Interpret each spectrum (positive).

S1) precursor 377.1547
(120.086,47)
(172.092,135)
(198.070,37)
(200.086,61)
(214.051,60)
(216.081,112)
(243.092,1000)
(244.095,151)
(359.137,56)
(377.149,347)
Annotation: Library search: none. Formula candidates: C19H25N2O4S+ (score 0.37, explains 80%). Observed at 195 s.

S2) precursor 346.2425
(74.068,68)
(84.087,74)
(86.102,326)
(101.075,87)
(120.086,82)
(129.107,91)
(130.090,74)
(142.128,193)
(143.122,102)
(187.148,1000) [C14H19+ loss of C7H13NO3]
Annotation: Ion formula probably C21H32NO3+. This scan alone may not settle the call. Observed at 203 s.

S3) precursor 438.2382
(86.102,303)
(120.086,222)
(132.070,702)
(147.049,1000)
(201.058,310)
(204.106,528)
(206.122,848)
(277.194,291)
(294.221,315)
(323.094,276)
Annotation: Ion formula probably C25H32N3O4+. This scan alone may not settle the call. Some main peaks are unassigned, so the spectrum may be mixed. Observed at 217 s.

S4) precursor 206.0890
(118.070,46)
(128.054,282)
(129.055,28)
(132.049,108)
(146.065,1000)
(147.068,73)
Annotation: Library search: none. Formula candidates: C8H11F3N3+ (score 1.00, explains 51%). Top candidate: [M+H]+ of C8H10F3N3. Observed at 232 s.

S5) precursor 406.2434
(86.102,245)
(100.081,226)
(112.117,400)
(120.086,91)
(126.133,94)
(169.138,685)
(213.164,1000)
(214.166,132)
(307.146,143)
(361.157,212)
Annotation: Ion formula probably C17H37NNaO8+. This ion alone may not settle the call. Some main peaks are unassigned, so the spectrum may be mixed. Observed at 250 s.

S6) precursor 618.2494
(148.008,769)
(395.258,577)
(462.270,279)
(484.251,872)
(485.254,268)
(502.262,912)
(503.264,255)
(520.273,1000) [C26H43NNaO6S+ loss of H3PO4]
(521.274,310)
(536.236,307)
Annotation: Ion formula probably C26H46NNaO10PS+. Observed at 254 s.
Possible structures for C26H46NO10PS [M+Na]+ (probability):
CC(CCC(=O)NCCS(=O)(=O)O)C1CCC2C3C(O)CC4CC(OP(=O)(O)O)CCC4(C)C3CC(O)C12C: 0.15
something else: 0.85

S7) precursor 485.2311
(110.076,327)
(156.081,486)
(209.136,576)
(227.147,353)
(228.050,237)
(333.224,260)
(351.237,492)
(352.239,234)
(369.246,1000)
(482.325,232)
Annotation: Ion formula probably C24H38O8P+. Some main peaks are unassigned, so the spectrum may be mixed. Observed at 276 s.

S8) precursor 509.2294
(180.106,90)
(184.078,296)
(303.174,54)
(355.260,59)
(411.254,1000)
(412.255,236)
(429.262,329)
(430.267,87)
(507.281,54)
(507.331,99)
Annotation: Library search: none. No confident formula. Neutral losses: HPO3 to 429.262, H3PO4 to 411.254. Observed at 288 s.

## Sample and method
Species: Mus musculus
Mass spectrometer: impact
Material: feces
Method: LC-MS C18 positive ESI, maXis Impact
Extract: 50% methanol
Infection phase: post
Treatment: Trypanosoma cruzi infection (CL+Luc)
Latitude and longitude as deposited: 32.84 N, 117.26 W
Health: Chagas disease (infected)
Time: day 49 post-infection
